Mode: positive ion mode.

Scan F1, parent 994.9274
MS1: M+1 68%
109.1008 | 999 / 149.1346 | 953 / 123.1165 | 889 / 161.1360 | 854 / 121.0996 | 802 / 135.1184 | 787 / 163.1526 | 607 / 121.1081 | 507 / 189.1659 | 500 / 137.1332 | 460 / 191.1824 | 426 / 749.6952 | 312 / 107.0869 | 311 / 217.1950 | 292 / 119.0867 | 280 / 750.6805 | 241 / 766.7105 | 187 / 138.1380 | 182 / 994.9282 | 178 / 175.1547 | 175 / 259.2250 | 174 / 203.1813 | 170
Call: Tentatively the lipid CE 42:6 (C69H116O2, [M+NH4]+). A better scan would help confirm this. Confidence 0.69. RT 666 s. Collision energy 20.
Peak formulas, by exact mass: 107.0869 C8H11+; 109.1008 C8H13+; 119.0867 C9H11+; 123.1165 C9H15+; 135.1184 C10H15+; 137.1332 C10H17+; 189.1659 C14H21+; 203.1813 C15H23+; 217.1950 C16H25+; 749.6952 C55H89+; 994.9282 precursor

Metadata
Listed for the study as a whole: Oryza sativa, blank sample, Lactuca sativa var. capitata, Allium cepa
Instrument: Waters Xevo G2 Q-Tof
Run details: growth med: soil (promix and vermiculite); organism: Allium tuberosum; tissue: leaf, stem
Dataset: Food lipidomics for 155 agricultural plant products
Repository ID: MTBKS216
